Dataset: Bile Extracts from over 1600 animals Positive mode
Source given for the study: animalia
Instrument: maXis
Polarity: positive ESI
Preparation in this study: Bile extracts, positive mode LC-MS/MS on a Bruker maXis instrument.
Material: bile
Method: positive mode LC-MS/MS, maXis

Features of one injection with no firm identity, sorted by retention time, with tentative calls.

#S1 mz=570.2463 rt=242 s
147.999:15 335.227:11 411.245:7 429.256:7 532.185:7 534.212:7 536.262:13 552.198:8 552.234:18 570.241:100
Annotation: Mass differences fit H2O to 552.234, H2S to 536.262.

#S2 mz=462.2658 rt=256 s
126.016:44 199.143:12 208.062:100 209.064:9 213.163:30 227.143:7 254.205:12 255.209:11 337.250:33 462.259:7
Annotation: Ion formula probably C26H40NO4S+. A better scan would help confirm this.
Peaks:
213.163 = C16H21+
227.143 = C16H19O+
255.209 = C19H27+
337.250 = C24H33O+ loss of C2H7NO3S

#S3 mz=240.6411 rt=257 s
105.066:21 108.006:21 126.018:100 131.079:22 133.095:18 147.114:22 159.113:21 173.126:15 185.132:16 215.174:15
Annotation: No confident match or formula.

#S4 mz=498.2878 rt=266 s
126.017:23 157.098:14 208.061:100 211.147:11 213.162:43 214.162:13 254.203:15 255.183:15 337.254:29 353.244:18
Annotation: Tentatively Taurocholic acid, CC(CCC(=O)NCCS(=O)(=O)O)C1CCC2C3C(O)CC4CC(O)CCC4(C)C3CC(O)C12C or a related isomer (C26H45NO7S, [M+H-H2O]+). Class: Steroids and steroid derivatives.
Possible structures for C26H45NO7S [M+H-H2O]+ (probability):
0.10 CC(CCC(=O)NCCS(=O)(=O)O)C1C(O)CC2C3C(O)CC4CC(O)CCC4(C)C3CCC21C
0.04 CC(CCC(=O)NCCS(=O)(=O)O)C1CCC2C3(O)CCC4CC(O)CCC4(C)C3CC(O)C12C
0.04 Taurocholic acid, CC(CCC(=O)NCCS(=O)(=O)O)C1CCC2C3C(O)CC4CC(O)CCC4(C)C3CC(O)C12C
0.82 other
Peaks:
126.017 = C5H4NO3+
211.147 = C16H19+
213.162 = C16H21+
214.162 = C12H24NS+
353.244 = C24H33O2+ loss of C2H11NO4S

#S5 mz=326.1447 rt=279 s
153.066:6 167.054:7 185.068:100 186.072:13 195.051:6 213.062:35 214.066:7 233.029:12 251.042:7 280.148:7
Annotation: Ion formula probably C18H20N3O3+. A better scan would help confirm this.
Possible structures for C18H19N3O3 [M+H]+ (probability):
0.28 CC(C)CC(NC(=O)c1cc2c(cn1)[nH]c1ccccc12)C(=O)O
0.04 CCC(C)C(NC(=O)c1cc2c(cn1)[nH]c1ccccc12)C(=O)O
0.68 other
Peaks:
153.066 = C7H9N2O2+ loss of C11H11NO
185.068 = C11H9N2O+ loss of C7H11NO2

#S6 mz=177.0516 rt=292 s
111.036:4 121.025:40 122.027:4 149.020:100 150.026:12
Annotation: Ion formula probably C8H10NaO3+. A better scan would help confirm this.
Peaks:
121.025 = C5H6NaO2+ loss of C3H4O
149.020 = C6H6NaO3+ loss of C2H4

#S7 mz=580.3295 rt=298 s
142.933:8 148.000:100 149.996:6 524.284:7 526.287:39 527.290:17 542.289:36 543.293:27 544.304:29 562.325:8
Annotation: Tentatively CC(CCCC(C)C1CCC2C3C(O)CC4CC(O)CCC4(C)C3CC(O)C12C)C(=O)NCCS(=O)(=O)O or a related isomer (C29H51NO7S, [M+Na]+).
Possible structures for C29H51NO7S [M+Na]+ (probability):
0.10 CC(CCCC(C)C1CCC2C3C(O)CC4CC(O)CCC4(C)C3CC(O)C12C)C(=O)NCCS(=O)(=O)O
0.05 CC(CCCC(C)C1CCC2C3C(O)CC4CC(O)CC(O)C4(C)C3CCC12C)C(=O)NCCS(=O)(=O)O
0.85 other
Peaks:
148.000 = C5H3NNaO3+

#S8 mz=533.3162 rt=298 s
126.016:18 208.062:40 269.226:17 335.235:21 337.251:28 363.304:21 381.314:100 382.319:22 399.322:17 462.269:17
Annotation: C27H49O8S+; most likely C27H48O8S as [M+H]+. No structure assigned. Class: Steroids and steroid derivatives.
Peaks:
269.226 = C20H29+
335.235 = C24H31O+ loss of C3H18O7S
337.251 = C24H33O+ loss of C3H16O7S
363.304 = C24H43S+ loss of C3H6O8
381.314 = C24H45OS+ loss of C3H4O7

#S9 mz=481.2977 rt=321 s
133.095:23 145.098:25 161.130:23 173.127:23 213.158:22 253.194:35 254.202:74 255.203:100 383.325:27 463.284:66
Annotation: Ion formula probably C27H45O5S+. A better scan would help confirm this. Some main peaks are unassigned, so the spectrum may be mixed.

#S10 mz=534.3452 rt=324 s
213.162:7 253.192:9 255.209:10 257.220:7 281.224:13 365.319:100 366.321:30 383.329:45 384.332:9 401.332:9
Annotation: Ion formula C27H52NO7S+; adduct and structure open. A better scan would help confirm this.

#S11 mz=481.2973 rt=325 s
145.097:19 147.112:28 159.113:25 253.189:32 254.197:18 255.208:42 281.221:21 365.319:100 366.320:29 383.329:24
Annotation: Ion formula C27H45O5S+; adduct and structure open. A better scan would help confirm this. Some main peaks are unassigned, so the spectrum may be mixed.

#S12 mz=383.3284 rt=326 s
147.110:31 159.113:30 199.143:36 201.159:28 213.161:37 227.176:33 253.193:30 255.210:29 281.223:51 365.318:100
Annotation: Ion formula C27H43O+; adduct and structure open. A better scan would help confirm this. Some main peaks are unassigned, so the spectrum may be mixed.

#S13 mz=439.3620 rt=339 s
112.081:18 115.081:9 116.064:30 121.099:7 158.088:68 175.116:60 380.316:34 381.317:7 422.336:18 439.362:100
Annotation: Ion formula C24H47N4O3+; adduct and structure open. A better scan would help confirm this. Some main peaks are unassigned, so the spectrum may be mixed.

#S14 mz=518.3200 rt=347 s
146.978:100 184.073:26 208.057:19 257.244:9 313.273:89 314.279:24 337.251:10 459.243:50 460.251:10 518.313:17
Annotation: Ion formula probably C24H50NNaO7P+.
Peaks:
257.244 = C16H33O2+
313.273 = C19H37O3+
459.243 = C21H41NaO7P+ loss of C3H9N

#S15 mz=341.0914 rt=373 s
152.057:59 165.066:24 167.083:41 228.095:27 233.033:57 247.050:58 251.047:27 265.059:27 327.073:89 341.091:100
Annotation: C19H18O4P+; most likely C19H17O4P as [M+H]+. No structure assigned.

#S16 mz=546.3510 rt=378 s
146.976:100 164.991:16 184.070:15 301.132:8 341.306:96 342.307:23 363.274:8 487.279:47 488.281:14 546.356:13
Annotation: Probably LPC 18:0, C26H54NO7P, as [M+Na]+.
Peaks:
164.991 = C2H7NaO5P+
341.306 = C21H41O3+
487.279 = C23H45NaO7P+ loss of C3H9N
546.356 = C26H54NNaO7P+ (precursor)

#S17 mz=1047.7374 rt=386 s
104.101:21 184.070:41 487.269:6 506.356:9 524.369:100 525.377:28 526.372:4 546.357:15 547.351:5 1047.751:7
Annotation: Ion formula C52H109N2O14P2+; adduct and structure open. Some main peaks are unassigned, so the spectrum may be mixed.

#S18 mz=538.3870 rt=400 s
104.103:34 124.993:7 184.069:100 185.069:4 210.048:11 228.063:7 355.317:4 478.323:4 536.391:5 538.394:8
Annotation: Ion formula probably C27H57NO7P+. A better scan would help confirm this.

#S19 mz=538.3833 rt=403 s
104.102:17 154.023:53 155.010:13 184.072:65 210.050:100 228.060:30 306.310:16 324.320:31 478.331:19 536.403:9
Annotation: Ion formula probably C27H57NO7P+. A better scan would help confirm this. Some main peaks are unassigned, so the spectrum may be mixed.

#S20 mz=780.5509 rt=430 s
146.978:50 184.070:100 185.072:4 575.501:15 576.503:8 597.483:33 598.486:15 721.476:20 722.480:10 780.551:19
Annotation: Ion formula probably C42H80NNaO8P+.
Peaks:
721.476 = C39H71NaO8P+ loss of C3H9N

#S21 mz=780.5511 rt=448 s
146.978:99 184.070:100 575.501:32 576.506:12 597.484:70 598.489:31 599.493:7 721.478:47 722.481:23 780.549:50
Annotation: Ion formula probably C42H80NNaO8P+.
Peaks:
721.478 = C39H71NaO8P+ loss of C3H9N
780.549 = C42H80NNaO8P+ (precursor)

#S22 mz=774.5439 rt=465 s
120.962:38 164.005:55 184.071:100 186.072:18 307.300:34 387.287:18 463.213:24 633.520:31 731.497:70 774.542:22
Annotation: Ion formula probably C45H77NO7P+. Class: Glycerophospholipids.
Peaks:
184.071 = C5H15NO4P+
307.300 = C21H39O+
387.287 = C25H39O3+
731.497 = C43H72O7P+ loss of C2H5N
774.542 = C45H77NO7P+ (precursor)

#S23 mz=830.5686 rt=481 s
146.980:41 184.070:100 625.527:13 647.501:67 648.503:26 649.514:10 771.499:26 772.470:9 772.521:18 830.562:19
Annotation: Ion formula probably C48H81NO8P+.

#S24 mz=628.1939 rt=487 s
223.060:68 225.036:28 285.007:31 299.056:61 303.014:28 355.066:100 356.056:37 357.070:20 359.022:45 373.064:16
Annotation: Likely siloxane background ion. A better scan would help confirm this.

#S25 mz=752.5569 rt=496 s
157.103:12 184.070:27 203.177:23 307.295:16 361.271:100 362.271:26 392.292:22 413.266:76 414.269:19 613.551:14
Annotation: C43H79NO7P+; most likely C43H78NO7P as [M+H]+. No structure assigned. Class: Glycerophospholipids.
Peaks:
203.177 = C15H23+
361.271 = C23H37O3+
362.271 = C22H36NO3+

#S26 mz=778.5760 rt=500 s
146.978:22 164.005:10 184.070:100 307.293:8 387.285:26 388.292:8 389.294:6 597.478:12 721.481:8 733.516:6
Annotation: Ion formula probably C45H81NO7P+.

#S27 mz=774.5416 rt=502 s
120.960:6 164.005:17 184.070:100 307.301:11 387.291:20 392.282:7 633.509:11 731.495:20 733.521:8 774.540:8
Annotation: Ion formula probably C45H77NO7P+.

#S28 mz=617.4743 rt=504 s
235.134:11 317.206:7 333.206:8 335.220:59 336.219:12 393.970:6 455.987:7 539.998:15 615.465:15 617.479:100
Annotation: C36H66NaO6+; most likely C36H66O6 as [M+Na]+. No structure assigned. A better scan would help confirm this.
Peaks:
235.134 = C14H19O3+
317.206 = C18H30NaO3+
617.479 = C36H66NaO6+ (precursor)

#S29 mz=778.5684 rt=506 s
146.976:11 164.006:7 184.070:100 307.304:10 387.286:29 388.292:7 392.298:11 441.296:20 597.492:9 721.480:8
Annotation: Ion formula probably C45H81NO7P+.

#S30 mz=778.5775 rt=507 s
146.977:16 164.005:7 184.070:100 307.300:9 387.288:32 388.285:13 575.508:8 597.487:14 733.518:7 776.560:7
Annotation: Ion formula probably C45H81NO7P+. A better scan would help confirm this.

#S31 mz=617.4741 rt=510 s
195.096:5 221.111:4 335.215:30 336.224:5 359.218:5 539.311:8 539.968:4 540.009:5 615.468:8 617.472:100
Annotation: C36H66NaO6+; most likely C36H66O6 as [M+Na]+. No structure assigned. A better scan would help confirm this.
Peaks:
335.215 = C18H32NaO4+
359.218 = C20H32NaO4+
617.472 = C36H66NaO6+ (precursor)

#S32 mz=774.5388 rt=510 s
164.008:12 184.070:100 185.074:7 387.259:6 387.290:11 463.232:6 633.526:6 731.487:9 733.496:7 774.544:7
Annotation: Ion formula probably C45H77NO7P+.

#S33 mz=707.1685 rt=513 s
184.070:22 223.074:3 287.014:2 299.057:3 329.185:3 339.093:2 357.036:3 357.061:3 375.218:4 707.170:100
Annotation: Likely siloxane background ion. A better scan would help confirm this.

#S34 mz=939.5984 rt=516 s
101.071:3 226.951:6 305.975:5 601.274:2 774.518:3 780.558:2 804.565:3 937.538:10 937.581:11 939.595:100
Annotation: Ion formula probably C51H88O13P+. A better scan would help confirm this.
